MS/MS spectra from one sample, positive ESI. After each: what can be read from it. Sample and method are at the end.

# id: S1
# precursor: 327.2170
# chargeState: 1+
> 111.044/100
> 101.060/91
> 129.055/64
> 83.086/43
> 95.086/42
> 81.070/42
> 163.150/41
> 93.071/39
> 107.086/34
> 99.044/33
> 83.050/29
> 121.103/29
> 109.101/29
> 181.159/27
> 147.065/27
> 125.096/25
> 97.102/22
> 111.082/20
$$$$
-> Ion formula probably C18H31O5+. Estimated probability 0.85. RT = 4.8 min.
Assigned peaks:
m/z 81.070 C6H9+
m/z 83.050 C5H7O+
m/z 83.086 C6H11+
m/z 95.086 C7H11+
m/z 97.102 C7H13+
m/z 99.044 C5H7O2+
m/z 101.060 C5H9O2+
m/z 107.086 C8H11+
m/z 109.101 C8H13+
m/z 111.044 C6H7O2+
m/z 129.055 C6H9O3+
m/z 147.065 C6H11O4+
m/z 181.159 C12H21O+

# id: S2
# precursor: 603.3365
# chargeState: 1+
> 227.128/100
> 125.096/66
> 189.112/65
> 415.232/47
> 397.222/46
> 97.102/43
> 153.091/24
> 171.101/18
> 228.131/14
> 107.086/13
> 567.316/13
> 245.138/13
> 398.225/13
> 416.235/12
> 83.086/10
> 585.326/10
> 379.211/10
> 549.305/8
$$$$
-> Ion formula probably C30H51O12+. RT = 4.9 min.
Assigned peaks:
m/z 83.086 C6H11+
m/z 97.102 C7H13+
m/z 107.086 C8H11+
m/z 153.091 C9H13O2+
m/z 171.101 C9H15O3+
m/z 189.112 C9H17O4+
m/z 227.128 C12H19O4+
m/z 245.138 C12H21O5+
m/z 379.211 C21H31O6+
m/z 397.222 C21H33O7+
m/z 415.232 C21H35O8+
m/z 549.305 C30H45O9+ (loss of 3 H2O)
m/z 567.316 C30H47O10+ (loss of 2 H2O)
m/z 585.326 C30H49O11+ (loss of H2O)

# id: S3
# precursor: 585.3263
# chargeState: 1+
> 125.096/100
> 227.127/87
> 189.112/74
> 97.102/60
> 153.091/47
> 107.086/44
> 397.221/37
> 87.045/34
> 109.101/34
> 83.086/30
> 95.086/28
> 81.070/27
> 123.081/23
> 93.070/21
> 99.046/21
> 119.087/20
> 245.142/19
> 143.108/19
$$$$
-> Ion formula probably C30H49O11+. RT = 4.9 min.
Assigned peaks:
m/z 81.070 C6H9+
m/z 83.086 C6H11+
m/z 87.045 C4H7O2+
m/z 93.070 C7H9+
m/z 95.086 C7H11+
m/z 97.102 C7H13+
m/z 107.086 C8H11+
m/z 109.101 C8H13+
m/z 153.091 C9H13O2+
m/z 189.112 C9H17O4+
m/z 227.127 C12H19O4+
m/z 397.221 C21H33O7+

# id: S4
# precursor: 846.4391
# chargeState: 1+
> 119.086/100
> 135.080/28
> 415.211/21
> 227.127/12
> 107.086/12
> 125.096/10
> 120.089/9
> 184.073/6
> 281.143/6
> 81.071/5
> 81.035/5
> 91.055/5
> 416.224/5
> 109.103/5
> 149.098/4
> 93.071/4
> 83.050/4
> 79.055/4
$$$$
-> By mass alone: 119.086 C9H11+, 107.086 C8H11+. RT = 4.9 min

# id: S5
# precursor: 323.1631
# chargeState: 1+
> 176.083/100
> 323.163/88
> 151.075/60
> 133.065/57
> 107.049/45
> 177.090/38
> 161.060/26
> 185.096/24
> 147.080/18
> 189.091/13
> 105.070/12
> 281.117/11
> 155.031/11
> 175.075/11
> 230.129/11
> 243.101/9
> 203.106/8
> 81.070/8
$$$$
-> Losses from the precursor: C3H6 to 281.117. Tentative formulas, best first: C21H23O3+ (score 0.72, explains 93%). Under C21H23O3+: main product ions: 281.117 C18H17O3+, 243.101 C15H15O3+, 203.106 C13H15O2+, 189.091 C12H13O2+, 185.096 C13H13O+, 177.090 C11H13O2+, 175.075 C11H11O2+, 161.060 C10H9O2+, 151.075 C9H11O2+, 147.080 C10H11O+, 133.065 C9H9O+, 107.049 C7H7O+, 105.070 C8H9+, 81.070 C6H9+. RT = 5.0 min

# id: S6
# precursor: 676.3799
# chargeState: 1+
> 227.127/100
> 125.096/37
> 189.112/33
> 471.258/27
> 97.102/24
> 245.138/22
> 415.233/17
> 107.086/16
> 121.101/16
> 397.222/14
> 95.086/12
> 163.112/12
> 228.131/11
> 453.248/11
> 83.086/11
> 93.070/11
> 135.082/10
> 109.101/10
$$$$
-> By mass alone: 109.101 C8H13+, 107.086 C8H11+, 97.102 C7H13+, 95.086 C7H11+, 93.070 C7H9+, 83.086 C6H11+. RT = 4.9 min

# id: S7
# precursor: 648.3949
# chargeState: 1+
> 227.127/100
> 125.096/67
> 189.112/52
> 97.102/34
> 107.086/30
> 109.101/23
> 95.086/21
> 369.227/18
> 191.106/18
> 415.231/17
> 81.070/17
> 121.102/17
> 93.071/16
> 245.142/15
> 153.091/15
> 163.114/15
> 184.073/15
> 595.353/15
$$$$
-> Ion formula probably C32H58NO12+. RT = 4.9 min.
Assigned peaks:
m/z 81.070 C6H9+
m/z 95.086 C7H11+
m/z 97.102 C7H13+
m/z 107.086 C8H11+
m/z 109.101 C8H13+
m/z 153.091 C9H13O2+
m/z 184.073 C9H12O4+•
m/z 189.112 C9H17O4+
m/z 191.106 C12H15O2+
m/z 227.127 C12H19O4+
m/z 245.142 C15H19NO2+•
m/z 369.227 C20H33O6+
m/z 415.231 C21H35O8+

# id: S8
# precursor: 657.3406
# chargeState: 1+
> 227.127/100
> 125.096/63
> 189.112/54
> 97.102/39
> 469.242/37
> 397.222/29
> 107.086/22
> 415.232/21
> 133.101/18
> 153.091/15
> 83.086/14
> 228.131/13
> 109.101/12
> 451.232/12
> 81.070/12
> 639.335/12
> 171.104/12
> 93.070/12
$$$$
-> By mass alone: 133.101 C10H13+, 109.101 C8H13+, 107.086 C8H11+, 97.102 C7H13+, 93.070 C7H9+, 83.086 C6H11+, 81.070 C6H9+. RT = 5.0 min

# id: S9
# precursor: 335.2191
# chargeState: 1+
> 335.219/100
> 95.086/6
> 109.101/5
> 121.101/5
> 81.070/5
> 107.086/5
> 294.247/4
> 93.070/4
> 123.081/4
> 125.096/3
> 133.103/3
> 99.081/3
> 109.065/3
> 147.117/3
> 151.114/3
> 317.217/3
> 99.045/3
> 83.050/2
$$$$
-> Ion formula probably C18H32NaO4+. RT = 4.9 min

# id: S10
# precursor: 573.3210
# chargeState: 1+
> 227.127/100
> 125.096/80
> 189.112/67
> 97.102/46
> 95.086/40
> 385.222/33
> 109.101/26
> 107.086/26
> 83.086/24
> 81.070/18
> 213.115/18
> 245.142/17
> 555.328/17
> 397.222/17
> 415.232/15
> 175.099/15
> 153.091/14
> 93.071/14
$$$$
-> By mass alone: 109.101 C8H13+, 107.086 C8H11+, 97.102 C7H13+, 95.086 C7H11+, 83.086 C6H11+, 81.070 C6H9+. RT = 4.9 min

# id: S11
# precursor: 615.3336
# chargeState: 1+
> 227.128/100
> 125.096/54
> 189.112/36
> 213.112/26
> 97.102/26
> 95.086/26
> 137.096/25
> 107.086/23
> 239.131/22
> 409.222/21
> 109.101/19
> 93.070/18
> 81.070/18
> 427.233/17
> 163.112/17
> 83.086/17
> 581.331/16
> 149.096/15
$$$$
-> Ion formula probably C29H52NaO12+. This ion alone may not settle the call. Estimated probability 0.71. RT = 4.9 min.
Assigned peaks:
m/z 81.070 C6H9+
m/z 83.086 C6H11+
m/z 93.070 C7H9+
m/z 95.086 C7H11+
m/z 97.102 C7H13+
m/z 107.086 C8H11+
m/z 109.101 C8H13+
m/z 137.096 C9H13O+
m/z 149.096 C10H13O+
m/z 163.112 C11H15O+
m/z 189.112 C9H17O4+
m/z 213.112 C11H17O4+
m/z 227.128 C12H19O4+
m/z 409.222 C20H34NaO7+
m/z 427.233 C22H35O8+

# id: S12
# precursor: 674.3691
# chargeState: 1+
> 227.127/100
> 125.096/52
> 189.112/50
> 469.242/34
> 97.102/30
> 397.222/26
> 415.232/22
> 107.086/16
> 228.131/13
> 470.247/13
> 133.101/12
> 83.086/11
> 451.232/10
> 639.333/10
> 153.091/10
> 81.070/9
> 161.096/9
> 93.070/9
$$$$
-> Losses from the precursor: H2O + NH3 to 639.333. By mass alone: 133.101 C10H13+, 107.086 C8H11+, 97.102 C7H13+, 93.070 C7H9+, 83.086 C6H11+, 81.070 C6H9+. RT = 5.0 min

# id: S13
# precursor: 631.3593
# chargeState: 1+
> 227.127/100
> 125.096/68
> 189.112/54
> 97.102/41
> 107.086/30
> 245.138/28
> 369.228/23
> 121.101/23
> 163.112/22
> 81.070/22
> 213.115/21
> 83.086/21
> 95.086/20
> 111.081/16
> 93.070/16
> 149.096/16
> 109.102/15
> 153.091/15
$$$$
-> By mass alone: 149.096 C10H13O+, 111.081 C7H11O+, 109.102 C8H13+, 107.086 C8H11+, 97.102 C7H13+, 95.086 C7H11+, 93.070 C7H9+, 83.086 C6H11+, 81.070 C6H9+. Tentative formulas, best first: C34H51N2O9+ (score 0.13, explains 96%). RT = 4.8 min

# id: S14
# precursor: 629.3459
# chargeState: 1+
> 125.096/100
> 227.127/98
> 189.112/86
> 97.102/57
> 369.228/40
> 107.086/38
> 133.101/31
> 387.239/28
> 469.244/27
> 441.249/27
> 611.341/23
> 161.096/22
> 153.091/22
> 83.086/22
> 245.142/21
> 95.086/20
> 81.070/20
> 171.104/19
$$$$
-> By mass alone: 133.101 C10H13+, 107.086 C8H11+, 97.102 C7H13+, 95.086 C7H11+, 83.086 C6H11+, 81.070 C6H9+. RT = 4.9 min

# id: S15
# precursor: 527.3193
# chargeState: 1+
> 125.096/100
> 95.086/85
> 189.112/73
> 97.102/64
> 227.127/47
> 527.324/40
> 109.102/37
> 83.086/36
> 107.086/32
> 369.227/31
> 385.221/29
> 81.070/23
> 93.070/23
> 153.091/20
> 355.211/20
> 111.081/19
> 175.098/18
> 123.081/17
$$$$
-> By mass alone: 111.081 C7H11O+, 109.102 C8H13+, 107.086 C8H11+, 97.102 C7H13+, 95.086 C7H11+, 93.070 C7H9+, 83.086 C6H11+, 81.070 C6H9+. Tentative formulas, best first: C28H47O9+ (score 0.30, explains 96%). RT = 4.9 min

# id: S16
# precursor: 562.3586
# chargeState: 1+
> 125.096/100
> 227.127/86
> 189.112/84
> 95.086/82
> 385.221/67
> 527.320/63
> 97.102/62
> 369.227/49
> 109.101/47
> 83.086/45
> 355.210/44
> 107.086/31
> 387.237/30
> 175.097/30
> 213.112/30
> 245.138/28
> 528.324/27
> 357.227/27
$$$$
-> Ion formula probably C28H52NO10+. RT = 4.9 min.
Assigned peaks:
m/z 83.086 C6H11+
m/z 95.086 C7H11+
m/z 97.102 C7H13+
m/z 107.086 C8H11+
m/z 109.101 C8H13+
m/z 175.097 C8H15O4+
m/z 189.112 C9H17O4+
m/z 213.112 C11H17O4+
m/z 227.127 C12H19O4+
m/z 245.138 C12H21O5+
m/z 355.210 C19H31O6+
m/z 357.227 C19H33O6+
m/z 369.227 C20H33O6+
m/z 385.221 C20H33O7+
m/z 387.237 C20H35O7+
m/z 527.320 C28H47O9+ (loss of H2O + NH3)

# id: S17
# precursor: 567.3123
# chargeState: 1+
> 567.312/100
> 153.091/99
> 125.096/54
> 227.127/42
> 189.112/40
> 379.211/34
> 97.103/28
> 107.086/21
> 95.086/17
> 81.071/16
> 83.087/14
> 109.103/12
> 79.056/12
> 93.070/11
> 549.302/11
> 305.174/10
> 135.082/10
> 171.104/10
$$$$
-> Ion formula probably C28H48NaO10+. This ion alone may not settle the call. Estimated probability 0.66. RT = 4.9 min.
Assigned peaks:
m/z 93.070 C7H9+
m/z 95.086 C7H11+
m/z 107.086 C8H11+
m/z 153.091 C9H13O2+
m/z 189.112 C9H17O4+
m/z 227.127 C12H19O4+
m/z 305.174 C18H25O4+
m/z 549.302 C28H46NaO9+ (loss of H2O)
m/z 567.312 precursor

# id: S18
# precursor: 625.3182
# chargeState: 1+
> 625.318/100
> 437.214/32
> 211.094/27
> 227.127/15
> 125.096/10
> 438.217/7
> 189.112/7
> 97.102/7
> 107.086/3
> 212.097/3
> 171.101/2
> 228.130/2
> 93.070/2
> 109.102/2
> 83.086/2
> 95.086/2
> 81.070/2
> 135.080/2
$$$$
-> Ion formula probably C30H50NaO12+. RT = 4.9 min.
Assigned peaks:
m/z 81.070 C6H9+
m/z 83.086 C6H11+
m/z 93.070 C7H9+
m/z 95.086 C7H11+
m/z 97.102 C7H13+
m/z 107.086 C8H11+
m/z 109.102 C8H13+
m/z 171.101 C9H15O3+
m/z 189.112 C9H17O4+
m/z 211.094 C9H16NaO4+
m/z 227.127 C12H19O4+
m/z 437.214 C21H34NaO8+
m/z 625.318 precursor

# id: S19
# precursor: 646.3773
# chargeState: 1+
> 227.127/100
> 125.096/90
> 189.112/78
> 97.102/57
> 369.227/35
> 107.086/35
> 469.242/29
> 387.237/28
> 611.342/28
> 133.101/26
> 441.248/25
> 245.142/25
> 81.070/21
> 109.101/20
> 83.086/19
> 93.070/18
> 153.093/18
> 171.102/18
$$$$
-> Losses from the precursor: H2O + NH3 to 611.342. By mass alone: 133.101 C10H13+, 109.101 C8H13+, 107.086 C8H11+, 97.102 C7H13+, 93.070 C7H9+, 83.086 C6H11+, 81.070 C6H9+. Tentative formulas, best first: C32H56NO12+ (score 0.19, explains 96%); C36H56NO7S+ (score 0.11, explains 96%). RT = 4.9 min

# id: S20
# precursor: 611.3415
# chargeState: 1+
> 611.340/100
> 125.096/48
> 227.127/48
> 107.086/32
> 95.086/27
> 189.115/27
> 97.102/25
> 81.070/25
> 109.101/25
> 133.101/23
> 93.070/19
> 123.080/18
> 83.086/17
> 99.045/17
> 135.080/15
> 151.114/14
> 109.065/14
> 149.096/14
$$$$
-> By mass alone: 133.101 C10H13+, 109.101 C8H13+, 109.065 C7H9O+, 107.086 C8H11+, 97.102 C7H13+, 95.086 C7H11+, 93.070 C7H9+, 83.086 C6H11+, 81.070 C6H9+. RT = 5.0 min

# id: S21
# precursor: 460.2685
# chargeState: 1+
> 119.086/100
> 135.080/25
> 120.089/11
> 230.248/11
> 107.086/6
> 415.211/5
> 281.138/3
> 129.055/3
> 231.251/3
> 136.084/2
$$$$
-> Likely formula C26H34O6 ([M+NH4]+, ion C26H38NO6+). This scan alone may not settle the call. Estimated probability 0.73. RT = 4.9 min.
Assigned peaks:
m/z 107.086 C8H11+
m/z 119.086 C9H11+
m/z 230.248 C14H32NO+
m/z 415.211 C24H31O6+ (loss of C2H7N)

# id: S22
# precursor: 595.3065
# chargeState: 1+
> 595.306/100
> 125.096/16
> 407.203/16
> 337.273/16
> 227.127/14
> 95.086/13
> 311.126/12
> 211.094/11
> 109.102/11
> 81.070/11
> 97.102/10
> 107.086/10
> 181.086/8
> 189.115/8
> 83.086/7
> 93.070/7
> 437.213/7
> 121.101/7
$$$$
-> Ion formula probably C29H48NaO11+. This ion alone may not settle the call. Estimated probability 0.71. RT = 5.0 min.
Assigned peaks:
m/z 81.070 C6H9+
m/z 83.086 C6H11+
m/z 93.070 C7H9+
m/z 95.086 C7H11+
m/z 97.102 C7H13+
m/z 107.086 C8H11+
m/z 109.102 C8H13+
m/z 181.086 C10H13O3+
m/z 211.094 C9H16NaO4+
m/z 227.127 C12H19O4+
m/z 407.203 C20H32NaO7+
m/z 437.213 C21H34NaO8+
m/z 595.306 precursor

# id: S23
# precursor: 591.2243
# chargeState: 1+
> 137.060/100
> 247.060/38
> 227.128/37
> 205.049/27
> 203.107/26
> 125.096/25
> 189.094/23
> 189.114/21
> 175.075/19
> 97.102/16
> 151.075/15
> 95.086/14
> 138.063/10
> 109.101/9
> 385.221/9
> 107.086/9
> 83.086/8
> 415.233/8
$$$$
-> By mass alone: 109.101 C8H13+, 107.086 C8H11+, 97.102 C7H13+, 95.086 C7H11+, 83.086 C6H11+. RT = 4.9 min

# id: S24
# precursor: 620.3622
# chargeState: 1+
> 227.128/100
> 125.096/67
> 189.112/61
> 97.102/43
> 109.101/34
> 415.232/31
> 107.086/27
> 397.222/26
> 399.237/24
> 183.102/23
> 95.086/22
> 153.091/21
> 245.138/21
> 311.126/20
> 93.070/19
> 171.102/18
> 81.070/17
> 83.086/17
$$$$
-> Ion formula probably C30H54NO12+. RT = 5.0 min.
Assigned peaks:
m/z 81.070 C6H9+
m/z 83.086 C6H11+
m/z 93.070 C7H9+
m/z 95.086 C7H11+
m/z 97.102 C7H13+
m/z 107.086 C8H11+
m/z 109.101 C8H13+
m/z 153.091 C9H13O2+
m/z 171.102 C9H15O3+
m/z 183.102 C10H15O3+
m/z 189.112 C9H17O4+
m/z 227.128 C12H19O4+
m/z 245.138 C12H21O5+
m/z 397.222 C21H33O7+
m/z 399.237 C21H35O7+
m/z 415.232 C21H35O8+

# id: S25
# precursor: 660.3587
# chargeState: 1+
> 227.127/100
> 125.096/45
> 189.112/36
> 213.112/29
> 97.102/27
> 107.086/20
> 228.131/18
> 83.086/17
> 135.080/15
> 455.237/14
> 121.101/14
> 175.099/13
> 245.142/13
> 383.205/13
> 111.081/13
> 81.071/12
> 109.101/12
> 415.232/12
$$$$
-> Ion formula probably C32H54NO13+. The call may need more than this one scan. Estimated probability 0.61. RT = 4.9 min.
Assigned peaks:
m/z 81.071 C6H9+
m/z 83.086 C6H11+
m/z 97.102 C7H13+
m/z 107.086 C8H11+
m/z 109.101 C8H13+
m/z 111.081 C7H11O+
m/z 175.099 C11H13NO+•
m/z 189.112 C9H17O4+
m/z 213.112 C11H17O4+
m/z 227.127 C12H19O4+
m/z 245.142 C15H19NO2+•
m/z 383.205 C20H31O7+
m/z 415.232 C21H35O8+

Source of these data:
Source given for the study: Bike
MS platform: Q Exactive
Study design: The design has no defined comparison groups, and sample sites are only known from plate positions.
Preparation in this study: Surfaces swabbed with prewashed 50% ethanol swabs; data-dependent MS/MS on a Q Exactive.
Setting: bike and helmet surfaces
Material: swab of bike, helmet or lock surface
Extract: 50% ethanol swab
Study: Wide MS Course Human Habitat Group 1
Accession: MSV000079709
